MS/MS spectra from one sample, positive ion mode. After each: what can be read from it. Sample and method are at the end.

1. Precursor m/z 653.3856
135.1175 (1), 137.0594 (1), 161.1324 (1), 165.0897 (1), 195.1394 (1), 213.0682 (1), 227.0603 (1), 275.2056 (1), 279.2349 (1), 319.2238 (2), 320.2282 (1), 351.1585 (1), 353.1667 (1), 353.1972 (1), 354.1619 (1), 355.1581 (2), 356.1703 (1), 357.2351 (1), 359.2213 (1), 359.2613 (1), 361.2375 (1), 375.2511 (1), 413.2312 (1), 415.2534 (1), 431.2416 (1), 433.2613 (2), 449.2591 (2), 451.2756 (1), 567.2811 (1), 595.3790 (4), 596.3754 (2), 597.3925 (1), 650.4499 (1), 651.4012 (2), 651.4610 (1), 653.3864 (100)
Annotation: Fragments with one fitting formula: 161.1324 C12H17+, 135.1175 C10H15+. Retention 9.4 min.

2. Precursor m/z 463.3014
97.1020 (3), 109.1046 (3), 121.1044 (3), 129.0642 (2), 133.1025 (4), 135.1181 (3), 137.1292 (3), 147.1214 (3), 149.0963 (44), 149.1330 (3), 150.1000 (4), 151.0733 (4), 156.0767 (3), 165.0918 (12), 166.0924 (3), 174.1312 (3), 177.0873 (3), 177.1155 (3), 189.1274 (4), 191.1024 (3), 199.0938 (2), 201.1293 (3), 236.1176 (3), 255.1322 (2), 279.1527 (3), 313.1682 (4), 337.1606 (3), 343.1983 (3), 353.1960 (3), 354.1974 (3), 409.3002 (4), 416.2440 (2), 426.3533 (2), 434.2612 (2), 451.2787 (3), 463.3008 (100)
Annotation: Fragments with one fitting formula: 149.1330 C11H17+, 135.1181 C10H15+, 97.1020 C7H13+. Retention 9.5 min.

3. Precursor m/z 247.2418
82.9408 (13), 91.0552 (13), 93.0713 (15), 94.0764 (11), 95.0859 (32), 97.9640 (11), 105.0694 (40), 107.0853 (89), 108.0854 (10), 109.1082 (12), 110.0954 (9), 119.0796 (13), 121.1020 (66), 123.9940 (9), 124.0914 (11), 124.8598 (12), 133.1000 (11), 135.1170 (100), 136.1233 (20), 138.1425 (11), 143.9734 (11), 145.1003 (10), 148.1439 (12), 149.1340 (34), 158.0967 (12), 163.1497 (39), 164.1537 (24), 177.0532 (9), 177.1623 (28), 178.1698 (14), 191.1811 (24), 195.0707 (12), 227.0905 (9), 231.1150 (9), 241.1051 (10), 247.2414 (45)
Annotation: Ion formula C18H31+; adduct and structure open. Another ion of the same compound would help confirm this. Retention 9.6 min.

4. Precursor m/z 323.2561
93.0708 (21, C7H9+), 95.0867 (27, C7H11+), 97.0655 (12, C6H9O+), 97.1035 (39), 107.0856 (55, C8H11+), 109.1011 (42, C8H13+), 111.0845 (13), 111.1156 (34), 121.1020 (52, C9H13+), 123.1158 (33, C9H15+), 125.0962 (21, C8H13O+), 127.1115 (15, C8H15O+), 133.1005 (13, C10H13+), 135.1169 (100, C10H15+), 136.1216 (19), 137.1321 (12, C10H17+), 139.1115 (43, C9H15O+), 149.1339 (62), 150.1361 (22), 151.1504 (18), 153.1263 (39), 157.1211 (12), 163.1494 (55, C12H19+), 167.1433 (19, C11H19O+), 168.1475 (16), 177.1635 (41, C13H21+), 179.1746 (12), 181.1586 (33, C12H21O+), 191.1783 (28), 195.1729 (28, C11H24NaO+), 205.1935 (23), 209.1894 (24, C14H25O+), 247.2409 (49), 248.2412 (19), 265.2525 (76, C18H33O+ (loss of H3NaO2)), 323.2556 (37, precursor)
Annotation: Tentative composition C18H36NaO3+. Retention 9.6 min.
Candidates for C18H36O3 [M+Na]+, with the chance of each: 18-hydroxyoctadecanoic acid, O=C(O)CCCCCCCCCCCCCCCCCO (0.24) | 10(S)-Hydroxyoctadecanoic acid, CCCCCCCCC(O)CCCCCCCCC(=O)O (0.11) | 9-hydroxy-octadecanoate, CCCCCCCCCC(O)CCCCCCCC(=O)O (0.04) | 11-Hydroxystearic acid, CCCCCCCC(O)CCCCCCCCCC(=O)O (0.04) | none of these (0.57)

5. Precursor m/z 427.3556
95.0899 (1), 109.1031 (1), 117.0693 (1), 119.0850 (1), 122.0701 (1), 123.1199 (2), 126.0498 (1), 135.0786 (2), 137.0961 (6, C9H13O+), 137.1333 (2), 141.1315 (1), 147.1134 (1), 149.0965 (5, C10H13O+), 149.1311 (1), 151.0729 (2), 152.0782 (1), 161.0960 (1), 163.0742 (3), 163.1119 (1), 165.0911 (100, C10H13O2+), 166.0943 (11), 167.0981 (2), 173.0918 (1), 175.0751 (1), 177.0919 (2), 191.1043 (2), 205.1224 (8, C13H17O2+), 206.1242 (2), 219.1338 (1), 321.2093 (4), 339.2193 (11), 340.2231 (1), 357.2291 (7), 358.2325 (1), 375.2419 (1), 427.3547 (1, precursor)
Annotation: C29H47O2+; most likely C29H46O2 as [M+H]+. No structure assigned. Retention 9.7 min.
Candidates for C29H46O2 [M+H]+, with the chance of each: CC(C)=CCCC(C)=CCCC(C)CCCC1(C)CCc2c(C)c(O)c(C)c(C)c2O1 (0.44) | CC(C)=CCCC(C)=CCCC(C)=CCCC(C)CCc1c(C)c(O)c(C)c(C)c1O (0.08) | none of these (0.48)

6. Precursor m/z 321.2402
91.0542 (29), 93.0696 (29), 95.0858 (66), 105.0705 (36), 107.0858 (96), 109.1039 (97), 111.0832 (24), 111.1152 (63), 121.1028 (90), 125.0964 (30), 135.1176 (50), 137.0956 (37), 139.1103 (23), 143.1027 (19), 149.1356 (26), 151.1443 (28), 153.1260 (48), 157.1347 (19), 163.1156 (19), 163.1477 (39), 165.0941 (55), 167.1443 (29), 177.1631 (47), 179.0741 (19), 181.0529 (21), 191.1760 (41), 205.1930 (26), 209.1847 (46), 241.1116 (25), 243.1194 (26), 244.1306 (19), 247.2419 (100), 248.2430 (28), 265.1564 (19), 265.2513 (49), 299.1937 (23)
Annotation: Mass differences fit C2H2O3 to 247.2419. Fragments with one fitting formula: 167.1443 C11H19O+, 157.1347 C8H17N2O+, 107.0858 C8H11+, 105.0705 C8H9+, 95.0858 C7H11+, 93.0696 C7H9+, 91.0542 C7H7+. Possible markers: 91.0542 (benzyl or tropylium). Retention 9.7 min.

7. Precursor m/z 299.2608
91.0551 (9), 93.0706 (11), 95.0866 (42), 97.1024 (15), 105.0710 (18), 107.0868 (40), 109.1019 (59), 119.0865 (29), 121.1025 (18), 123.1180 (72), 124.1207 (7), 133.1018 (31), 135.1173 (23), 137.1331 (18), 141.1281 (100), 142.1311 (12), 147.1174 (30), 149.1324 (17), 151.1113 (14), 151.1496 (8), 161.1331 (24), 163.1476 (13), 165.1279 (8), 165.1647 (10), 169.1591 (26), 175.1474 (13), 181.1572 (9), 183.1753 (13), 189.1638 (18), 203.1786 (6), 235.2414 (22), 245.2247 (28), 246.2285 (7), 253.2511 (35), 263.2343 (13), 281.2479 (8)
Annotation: Fragments with one fitting formula: 165.1647 C12H21+, 141.1281 C9H17O+, 137.1331 C10H17+, 123.1180 C9H15+, 109.1019 C8H13+, 97.1024 C7H13+, 95.0866 C7H11+, 93.0706 C7H9+, 91.0551 C7H7+. Retention 9.9 min.

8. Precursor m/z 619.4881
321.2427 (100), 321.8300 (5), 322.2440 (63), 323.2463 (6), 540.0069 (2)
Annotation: Tentative composition C36H68NaO6+. Retention 9.9 min.

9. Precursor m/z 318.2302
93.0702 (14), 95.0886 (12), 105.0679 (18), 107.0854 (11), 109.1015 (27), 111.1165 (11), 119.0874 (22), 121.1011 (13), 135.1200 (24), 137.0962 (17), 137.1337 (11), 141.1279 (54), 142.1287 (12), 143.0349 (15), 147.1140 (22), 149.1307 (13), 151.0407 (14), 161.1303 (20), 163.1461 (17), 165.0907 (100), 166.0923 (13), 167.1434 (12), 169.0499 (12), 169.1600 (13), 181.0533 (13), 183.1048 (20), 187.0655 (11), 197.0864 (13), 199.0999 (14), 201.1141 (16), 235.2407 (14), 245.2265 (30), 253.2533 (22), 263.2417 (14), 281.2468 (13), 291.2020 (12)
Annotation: Fragments with one fitting formula: 169.1600 C11H21O+, 137.1337 C10H17+, 111.1165 C8H15+, 109.1015 C8H13+, 107.0854 C8H11+, 93.0702 C7H9+. Retention 10.0 min.

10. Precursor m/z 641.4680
126.0899 (4), 179.1439 (10, C12H19O+), 236.1646 (24), 237.1670 (4), 293.2082 (6, C16H30NaO3+), 321.2105 (18), 321.2366 (18), 322.2147 (4), 338.2057 (5), 339.2189 (57, C19H31O5+), 340.2213 (11), 341.2126 (4), 343.2209 (55), 344.2239 (11), 345.2007 (4), 345.2354 (6), 349.2725 (100), 350.2319 (8), 350.2754 (26), 351.2383 (4), 355.2115 (7), 356.2182 (11), 357.2289 (36, C19H33O6+), 358.2313 (11), 359.2100 (5), 361.2331 (26, C20H34NaO4+), 362.2386 (4), 374.2307 (5), 375.2401 (12), 376.2421 (5), 605.4659 (6), 621.4671 (7), 622.4656 (4), 623.4815 (9), 638.4716 (6), 639.4839 (16)
Annotation: Tentative composition C38H66NaO6+. Retention 10.1 min.

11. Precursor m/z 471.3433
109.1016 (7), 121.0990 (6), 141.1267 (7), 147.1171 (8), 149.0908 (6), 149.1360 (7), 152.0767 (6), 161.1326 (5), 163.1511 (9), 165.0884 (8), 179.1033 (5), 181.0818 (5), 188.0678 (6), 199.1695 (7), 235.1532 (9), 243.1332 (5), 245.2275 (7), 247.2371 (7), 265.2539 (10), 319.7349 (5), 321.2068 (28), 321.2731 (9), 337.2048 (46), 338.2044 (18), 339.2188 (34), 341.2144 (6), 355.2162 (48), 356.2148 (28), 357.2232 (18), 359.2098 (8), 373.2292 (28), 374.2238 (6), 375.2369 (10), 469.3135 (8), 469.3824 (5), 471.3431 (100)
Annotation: Tentative composition C28H48NaO4+. Another ion of the same compound would help confirm this. Much of the strong signal is not assigned to this ion. Retention 10.1 min.

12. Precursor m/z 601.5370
109.1017 (6, C8H13+), 111.1170 (9, C8H15+), 121.1023 (8, C9H13+), 123.1176 (8, C9H15+), 125.0965 (8, C8H13O+), 135.1174 (13, C10H15+), 139.1121 (12, C9H15O+), 141.1275 (20, C9H17O+), 149.1325 (17, C11H17+), 153.1272 (14, C10H17O+), 157.1217 (8, C9H17O2+), 163.1482 (16, C12H19+), 167.1434 (11, C11H19O+), 171.1372 (8, C10H19O2+), 177.1632 (10, C13H21+), 181.1584 (13, C12H21O+), 185.1530 (12, C11H21O2+), 191.1792 (10, C14H23+), 195.1736 (9, C13H23O+), 199.1686 (9, C12H23O2+), 209.1894 (7, C14H25O+), 213.1836 (7, C13H25O2+), 227.1999 (7, C14H27O2+), 245.2254 (12, C18H29+), 247.2414 (50, C18H31+), 248.2442 (12), 253.2517 (18, C17H33O+), 263.2364 (17, C18H31O+), 265.2520 (83, C18H33O+), 266.2543 (16), 281.2467 (49, C18H33O2+), 282.2502 (10), 283.2626 (90, C18H35O2+), 284.2661 (19), 299.2573 (100, C18H35O3+), 300.2606 (23)
Annotation: Tentative composition C36H73O6+. Retention 10.2 min.

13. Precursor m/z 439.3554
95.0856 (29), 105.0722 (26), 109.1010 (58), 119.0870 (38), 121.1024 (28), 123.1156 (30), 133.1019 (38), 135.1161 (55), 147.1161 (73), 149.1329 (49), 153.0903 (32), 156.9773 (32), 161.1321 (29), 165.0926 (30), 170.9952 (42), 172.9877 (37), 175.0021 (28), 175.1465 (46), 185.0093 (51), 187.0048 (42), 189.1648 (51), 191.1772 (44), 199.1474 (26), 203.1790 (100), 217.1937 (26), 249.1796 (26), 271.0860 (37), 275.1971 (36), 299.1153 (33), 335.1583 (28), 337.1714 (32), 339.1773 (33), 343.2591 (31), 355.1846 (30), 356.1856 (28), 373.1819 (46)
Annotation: Ion formula C30H47O2+; adduct and structure open. Much of the strong signal is not assigned to this ion. Retention 10.2 min.

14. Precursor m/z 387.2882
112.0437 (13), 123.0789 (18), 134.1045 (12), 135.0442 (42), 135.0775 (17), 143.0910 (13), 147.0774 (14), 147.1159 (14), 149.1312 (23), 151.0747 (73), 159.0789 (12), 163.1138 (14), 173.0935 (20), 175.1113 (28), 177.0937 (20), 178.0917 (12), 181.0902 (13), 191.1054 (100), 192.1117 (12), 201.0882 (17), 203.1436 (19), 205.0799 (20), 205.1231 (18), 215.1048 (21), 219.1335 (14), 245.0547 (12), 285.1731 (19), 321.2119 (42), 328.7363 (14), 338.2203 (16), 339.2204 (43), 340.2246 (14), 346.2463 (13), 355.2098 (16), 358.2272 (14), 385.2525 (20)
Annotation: Tentative composition C25H39O3+. Much of the strong signal is not assigned to this ion. Retention 10.3 min.

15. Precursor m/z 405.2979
123.0806 (4), 135.0809 (1), 151.0754 (100, C9H11O2+), 152.0799 (11), 153.0797 (2), 175.1102 (1), 177.0909 (3), 191.1063 (12, C12H15O2+), 192.1084 (3), 205.1214 (3), 387.2892 (2)
Annotation: Likely 11'-Carboxy-gamma-chromanol, Cc1c(O)cc2c(c1C)OC(C)(CCCC(C)CCCC(C)CCC(=O)O)CC2 or a close isomer (C25H40O4, [M+H]+). Retention 10.3 min.
Candidates for C25H40O4 [M+H]+, with the chance of each: 11'-Carboxy-gamma-chromanol, Cc1c(O)cc2c(c1C)OC(C)(CCCC(C)CCCC(C)CCC(=O)O)CC2 (0.71) | none of these (0.29)

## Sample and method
Organism: Homo sapiens
MS platform: maXis
Method: aqueous extract, maXis
Material: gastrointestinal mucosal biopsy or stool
Dataset: Human dataset
Tags: Human, Gastrointestinal tract
MassIVE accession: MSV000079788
